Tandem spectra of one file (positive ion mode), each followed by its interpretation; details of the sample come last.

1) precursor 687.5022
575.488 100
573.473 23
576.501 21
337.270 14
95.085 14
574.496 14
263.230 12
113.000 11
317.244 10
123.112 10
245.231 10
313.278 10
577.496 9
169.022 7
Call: Best ion formula, uncertain: C38H72O8P+. Another ion of the same compound would help confirm this. RT 645 s.

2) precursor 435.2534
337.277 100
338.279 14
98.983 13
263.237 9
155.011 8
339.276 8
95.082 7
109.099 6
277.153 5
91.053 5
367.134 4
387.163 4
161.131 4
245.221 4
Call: Tentatively the lipid LPA 18:2 (C21H39O7P, [M+H]+). RT 317 s.
Peaks: 91.053 = C7H7+; 98.983 = H4O4P+; 155.011 = C3H8O5P+; 263.237 = C18H31O+ (C3H9O6P lost); 337.277 = C21H37O3+ (H3PO4 lost)

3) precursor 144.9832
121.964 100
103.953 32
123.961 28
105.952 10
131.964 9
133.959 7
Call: Reads as inorganic or metal-containing ion. RT 489 s.

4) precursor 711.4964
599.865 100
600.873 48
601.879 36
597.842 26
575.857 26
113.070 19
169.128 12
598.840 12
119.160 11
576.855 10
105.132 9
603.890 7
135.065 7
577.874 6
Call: Best ion formula, uncertain: C40H72O8P+. A better scan would help confirm this. Much of the strong signal is not assigned to this ion. RT 430 s.

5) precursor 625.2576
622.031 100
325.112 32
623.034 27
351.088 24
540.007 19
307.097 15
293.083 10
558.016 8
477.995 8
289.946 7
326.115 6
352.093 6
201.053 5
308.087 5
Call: Ion formula C36H37N2O8+; adduct and structure open. Much of the strong signal is not assigned to this ion. RT 226 s.

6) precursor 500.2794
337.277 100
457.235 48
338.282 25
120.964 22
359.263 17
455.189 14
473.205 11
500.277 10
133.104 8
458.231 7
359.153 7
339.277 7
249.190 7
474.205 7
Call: Likely the lipid LPE 18:2 (C23H44NO7P, [M+Na]+). A better scan would help confirm this. RT 296 s.
Peaks: 337.277 = C21H37O3+ (C2H7NNaO4P lost); 457.235 = C21H39NaO7P+ (C2H5N lost); 458.231 = C20H38NNaO7P+ (C3H6 lost); 500.277 = precursor

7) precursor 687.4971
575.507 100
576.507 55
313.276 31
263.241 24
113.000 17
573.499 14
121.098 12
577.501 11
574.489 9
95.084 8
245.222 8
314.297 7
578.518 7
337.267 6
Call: [M+H]+ of C38H71O8P; a weak lead is CCCCCC=CCC=CCCCCCCCC(=O)OC(COC(=O)CCCCCCCCCCCCCCC)COP(=O)(O)OC or something close to it. Class: Glycerophospholipids. RT 621 s.
Peaks: 95.084 = C7H11+; 113.000 = CH6O4P+; 313.276 = C19H37O3+; 573.499 = C34H70O4P+ (C4H2O4 lost); 575.507 = C37H67O4+ (CH5O4P lost)
Possible structures for C38H71O8P [M+H]+ (probability): 59% CCCCCC=CCC=CCCCCCCCC(=O)OC(COC(=O)CCCCCCCCCCCCCCC)COP(=O)(O)OC; 4% CCCCCC=CCC=CCCCCCCCC(=O)OCC(COP(=O)(O)OC)OC(=O)CCCCCCCCCCCCCCC (in silico); 37% not listed

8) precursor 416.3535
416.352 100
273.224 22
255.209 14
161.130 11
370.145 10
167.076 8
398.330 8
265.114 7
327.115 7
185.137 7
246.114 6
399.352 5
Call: Tentatively Tomatidine, CC1CCC2(NC1)OC1CC3C4CCC5CC(O)CCC5(C)C4CCC3(C)C1C2C (C27H45NO2, [M+H]+). RT 237 s.

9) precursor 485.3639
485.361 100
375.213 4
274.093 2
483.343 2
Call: Best ion formula, uncertain: C29H50NaO4+. Another ion of the same compound would help confirm this. RT 484 s.

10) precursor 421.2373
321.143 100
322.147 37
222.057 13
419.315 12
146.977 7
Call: Tentatively Tri(butoxyethyl)phosphate, CCCCOCCOP(=O)(OCCOCCCC)OCCOCCCC (C18H39O7P, [M+Na]+). RT 332 s.
Peaks: 321.143 = C12H27NaO6P+ (C6H12O lost)
Possible structures for C18H39O7P [M+Na]+ (probability): 58% Tri(butoxyethyl)phosphate, CCCCOCCOP(=O)(OCCOCCCC)OCCOCCCC; 42% not listed

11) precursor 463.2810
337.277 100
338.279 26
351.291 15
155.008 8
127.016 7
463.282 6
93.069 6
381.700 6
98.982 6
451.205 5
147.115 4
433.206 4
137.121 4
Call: [M+H]+ of C23H43O7P; a weak lead is CCCCCC=CCC=CCCCCCCCC(=O)OCC(O)COP(=O)(O)OCC or something close to it. Class: Glycerophospholipids. RT 342 s.
Peaks: 93.069 = C7H9+; 98.982 = H4O4P+; 147.115 = C11H15+; 337.277 = C21H37O3+ (C2H7O4P lost); 351.291 = C22H39O3+ (CH5O4P lost); 463.282 = precursor
Possible structures for C23H43O7P [M+H]+ (probability): 41% CCCCCC=CCC=CCCCCCCCC(=O)OCC(O)COP(=O)(O)OCC; 5% CCCCCC=CCC=CCCCCCCCC(=O)OC(CO)COP(=O)(O)OCC (in silico); 54% not listed

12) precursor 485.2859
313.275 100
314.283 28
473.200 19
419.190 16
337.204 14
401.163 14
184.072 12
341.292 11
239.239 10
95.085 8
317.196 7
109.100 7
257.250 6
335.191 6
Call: Likely the lipid LPG 16:0 (C22H45O9P, [M+H]+). RT 315 s.
Peaks: 95.085 = C7H11+; 109.100 = C8H13+; 239.239 = C16H31O+; 257.250 = C16H33O2+; 313.275 = C19H37O3+ (C3H9O6P lost); 317.196 = C16H29O6+ (C6H17O3P lost); 337.204 = C19H29O5+ (C3H17O4P lost)

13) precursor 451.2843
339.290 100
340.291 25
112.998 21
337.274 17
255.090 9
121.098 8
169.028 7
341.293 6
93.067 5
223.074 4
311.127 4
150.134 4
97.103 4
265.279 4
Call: C22H44O7P+; most likely C22H43O7P as [M+H]+. No structure assigned. RT 363 s.
Peaks: 112.998 = CH6O4P+; 311.127 = C12H24O7P+ (C10H20 lost); 337.274 = C21H37O3+ (CH7O4P lost); 339.290 = C21H39O3+ (CH5O4P lost)
Possible structures for C22H43O7P [M+H]+ (probability): 44% CCCCCCCCC=CCCCCCCCC(=O)OCC(O)COP(=O)(O)OC; 22% CCCCCCCCC=CCCCCCCCC(=O)OC(CO)COP(=O)(O)OC; 34% not listed

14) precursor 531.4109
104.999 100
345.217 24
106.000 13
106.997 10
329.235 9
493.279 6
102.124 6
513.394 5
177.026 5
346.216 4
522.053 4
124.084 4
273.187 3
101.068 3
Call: Best ion formula, uncertain: C30H59O5S+. RT 516 s.
Peaks: 104.999 = C3H5O2S+; 329.235 = C18H33O5+; 513.394 = C30H57O4S+ (H2O lost)
Possible structures for C30H58O5S [M+H]+ (probability): 19% Didodecyl 3,3'-sulphinylbispropionate, CCCCCCCCCCCCOC(=O)CC[S+]([O-])CCC(=O)OCCCCCCCCCCCC; 81% not listed

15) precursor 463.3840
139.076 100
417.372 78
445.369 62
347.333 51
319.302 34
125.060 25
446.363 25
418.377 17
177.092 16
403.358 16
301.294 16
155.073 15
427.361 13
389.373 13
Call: Best ion formula, uncertain: C29H51O4+. A better scan would help confirm this. RT 484 s.
Peaks: 125.060 = C7H9O2+; 139.076 = C8H11O2+; 177.092 = C11H13O2+; 319.302 = C22H39O+ (C7H12O3 lost); 347.333 = C24H43O+ (C5H8O3 lost); 403.358 = C27H47O2+ (C2H4O2 lost); 417.372 = C28H49O2+ (CH2O2 lost); 427.361 = C29H47O2+ (2 H2O lost); 445.369 = C29H49O3+ (H2O lost)
Possible structures for C29H50O4 [M+H]+ (probability): 13% Alpha-Tocospiro A, CC(=O)C1(O)C(C)=C(C)C(=O)C12CCC(C)(CCCC(C)CCCC(C)CCCC(C)C)O2; 6% CC(=O)C12OC(C)(CCCC(C)CCCC(C)CCCC(C)C)CCC1(O)C(=O)C(C)=C2C; 3% CC1=C(C)C(=O)C2(CCC(C)(CCCC(C)CCCC(C)CCCC(C)C)O2)C(C)(O)C1=O; 3% CC1=C2CCC(C)(CCCC(C)CCCC(C)CCCC(C)C)OC23OC3(C)C(C)(O)C1=O; 75% not listed

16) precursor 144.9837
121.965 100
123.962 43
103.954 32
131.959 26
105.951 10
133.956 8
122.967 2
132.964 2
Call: Reads as inorganic or metal-containing ion. A better scan would help confirm this. RT 656 s.

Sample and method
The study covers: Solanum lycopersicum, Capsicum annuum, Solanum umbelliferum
MS platform: micrOTOF-Q II
This injection: material: stem; extract: ethyl acetate:methanol:water 2:2:1
Study: 3D Nightshades MTQ
Repository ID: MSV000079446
